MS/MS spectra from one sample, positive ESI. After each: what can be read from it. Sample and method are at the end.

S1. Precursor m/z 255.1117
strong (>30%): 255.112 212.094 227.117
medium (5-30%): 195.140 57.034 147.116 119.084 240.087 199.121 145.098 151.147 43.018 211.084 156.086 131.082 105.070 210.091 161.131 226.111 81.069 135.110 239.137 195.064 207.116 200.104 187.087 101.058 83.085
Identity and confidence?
Losses from the precursor: CO to 227.117, CH3NO to 210.091. Small ions: 105.070 C8H9+, 83.085 C6H11+, 57.034 C3H5O+, 43.018 C2H3O+.

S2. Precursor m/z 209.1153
strong (>30%): 71.049 [C4H7O+] 55.018 [C3H3O+] 149.094 [C8H14NaO+ (C2H4O2 lost)] 131.084 91.052 93.069 [C7H9+] 113.057 [C4H10NaO2+ (C6H8O lost)] 163.109 [C9H16NaO+ (CH2O2 lost)] 209.119 135.116 [C10H15+ (H3NaO3 lost)] 94.958 43.054 [C3H7+] 85.040 160.908 153.053 [C6H10NaO3+ (C4H8 lost)]
medium (5-30%): 83.085 [C6H11+] 95.084 117.072 164.921 144.975 135.080 [C9H11O+ (CH7NaO2 lost)] 120.974 41.038 [C3H5+] 67.055 [C5H7+] 163.868 121.102 [C9H13+ (CH5NaO3 lost)] 150.991 101.021 [C2H6NaO3+]
Identity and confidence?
Best ion formula, uncertain: C10H18NaO3+. Estimated probability 0.58.

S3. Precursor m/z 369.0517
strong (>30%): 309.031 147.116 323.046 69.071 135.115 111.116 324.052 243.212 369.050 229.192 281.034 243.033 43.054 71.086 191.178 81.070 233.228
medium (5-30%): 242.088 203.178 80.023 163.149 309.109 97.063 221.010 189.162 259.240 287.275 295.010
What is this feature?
Losses from the precursor: CH2O2 to 323.046, C2H4O2 to 309.031. Small ions: 163.149 C12H19+, 147.116 C11H15+, 111.116 C8H15+, 81.070 C6H9+, 71.086 C5H11+, 43.054 C3H7+.

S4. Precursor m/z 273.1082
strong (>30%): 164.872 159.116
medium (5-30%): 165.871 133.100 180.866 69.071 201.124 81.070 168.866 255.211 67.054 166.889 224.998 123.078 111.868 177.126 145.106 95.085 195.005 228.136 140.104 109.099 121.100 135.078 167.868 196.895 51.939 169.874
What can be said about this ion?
Small ions: 95.085 C7H11+, 81.070 C6H9+, 67.054 C5H7+.

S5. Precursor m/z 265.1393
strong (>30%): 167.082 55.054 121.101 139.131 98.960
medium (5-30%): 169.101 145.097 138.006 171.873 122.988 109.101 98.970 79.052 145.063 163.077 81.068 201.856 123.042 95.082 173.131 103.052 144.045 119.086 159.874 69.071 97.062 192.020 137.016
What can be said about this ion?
Small ions: 121.101 C9H13+, 119.086 C9H11+, 109.101 C8H13+, 69.071 C5H9+, 55.054 C4H7+.

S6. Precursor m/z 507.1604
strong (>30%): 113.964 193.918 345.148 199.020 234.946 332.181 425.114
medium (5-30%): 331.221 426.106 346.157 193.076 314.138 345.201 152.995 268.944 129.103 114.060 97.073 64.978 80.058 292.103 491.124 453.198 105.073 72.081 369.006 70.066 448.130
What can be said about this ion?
Small ions: 129.103 C6H13N2O+, 72.081 C4H10N+, 70.066 C4H8N+.

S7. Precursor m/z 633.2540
strong (>30%): 615.238 615.267 633.257 [C33H37N4O9+ precursor] 475.779 299.164 [C19H23O3+] 601.229 [C32H33N4O8+ (CH4O lost)] 301.115 [C11H17N4O6+] 317.110 597.220 531.510 344.215 129.101 [C6H13N2O+] 299.141 398.191 310.141
medium (5-30%): 589.900 614.679 299.102 [C16H15N2O4+] 257.151 428.479 243.139 [C16H19O2+] 498.148 [C24H24N3O9+] 528.235 579.089 422.267 494.179 [C27H28NO8+] 418.959 333.146
Best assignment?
Best ion formula, uncertain: C33H37N4O9+. The call may need more than this one scan. Estimated probability 0.67.

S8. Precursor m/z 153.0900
strong (>30%): 93.069 [C7H9+ (C2H4O2 lost)] 83.929 43.054 [C3H7+] 41.039 [C3H5+] 51.941
medium (5-30%): 91.055 [C7H7+ (C2H6O2 lost)] 55.054 [C4H7+ (C5H6O2 lost)] 104.959 138.065 55.018 [C3H3O+ (C6H10O lost)] 77.040 [C6H5+ (C3H8O2 lost)] 51.023 [C4H3+] 92.048 94.995 108.045 43.018 [C2H3O+] 111.041 79.055 [C6H7+ (C3H6O2 lost)] 110.035 135.016 65.038 [C5H5+ (C4H8O2 lost)] 111.062 97.065 [C6H9O+ (C3H4O lost)] 81.072 110.060 83.047 65.943 135.044
What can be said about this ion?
Best ion formula, uncertain: C9H13O2+. Estimated probability 0.59.

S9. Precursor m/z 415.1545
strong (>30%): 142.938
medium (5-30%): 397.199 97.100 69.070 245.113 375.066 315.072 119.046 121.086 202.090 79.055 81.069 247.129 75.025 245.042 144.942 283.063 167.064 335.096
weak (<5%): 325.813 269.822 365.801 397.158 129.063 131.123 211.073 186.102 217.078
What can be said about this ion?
Small ions: 121.086 C5H13O3+, 97.100 C7H13+, 81.069 C6H9+, 79.055 C6H7+, 69.070 C5H9+.

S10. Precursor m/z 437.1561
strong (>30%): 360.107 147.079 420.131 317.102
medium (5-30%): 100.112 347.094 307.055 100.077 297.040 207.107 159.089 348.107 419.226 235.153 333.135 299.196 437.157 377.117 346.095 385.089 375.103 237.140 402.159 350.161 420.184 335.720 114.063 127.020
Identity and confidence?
Losses from the precursor: NH3 to 420.131. Small ions: 100.112 C6H14N+.

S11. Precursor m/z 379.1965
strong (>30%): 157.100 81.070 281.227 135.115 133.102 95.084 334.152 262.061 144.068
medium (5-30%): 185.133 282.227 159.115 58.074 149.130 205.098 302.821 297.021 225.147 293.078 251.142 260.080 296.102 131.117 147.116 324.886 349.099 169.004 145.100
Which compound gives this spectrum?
Small ions: 133.102 C10H13+, 81.070 C6H9+.

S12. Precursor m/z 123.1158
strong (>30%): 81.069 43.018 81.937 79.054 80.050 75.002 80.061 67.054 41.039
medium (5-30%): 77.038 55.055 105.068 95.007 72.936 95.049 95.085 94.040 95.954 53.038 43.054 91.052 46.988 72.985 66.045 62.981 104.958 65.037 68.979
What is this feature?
Best ion formula, uncertain: C9H15+. Much of the strong signal is not assigned to this ion.

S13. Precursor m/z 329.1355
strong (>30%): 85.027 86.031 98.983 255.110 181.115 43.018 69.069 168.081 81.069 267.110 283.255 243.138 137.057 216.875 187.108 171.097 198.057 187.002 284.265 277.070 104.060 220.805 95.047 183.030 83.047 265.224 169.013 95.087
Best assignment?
Best ion formula, uncertain: C17H22NaO5+. Much of the strong signal is not assigned to this ion.

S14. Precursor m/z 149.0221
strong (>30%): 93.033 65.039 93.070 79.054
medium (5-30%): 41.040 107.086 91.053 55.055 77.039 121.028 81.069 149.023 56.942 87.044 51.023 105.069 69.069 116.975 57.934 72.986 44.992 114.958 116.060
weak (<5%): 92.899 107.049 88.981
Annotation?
The ion is C8H5O3+.

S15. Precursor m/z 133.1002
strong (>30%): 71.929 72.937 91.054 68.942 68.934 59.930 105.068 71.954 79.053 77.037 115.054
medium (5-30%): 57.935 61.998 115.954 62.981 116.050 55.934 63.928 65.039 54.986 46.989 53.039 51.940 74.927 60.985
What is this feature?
Best ion formula, uncertain: C10H13+. This scan alone may not settle the call. Much of the strong signal is not assigned to this ion.

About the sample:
Sample origin: Homo sapiens
Instrument: 6545 Q-TOF LC/MS
Dataset: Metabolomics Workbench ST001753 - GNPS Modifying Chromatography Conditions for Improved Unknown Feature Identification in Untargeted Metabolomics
Keywords: GNPS
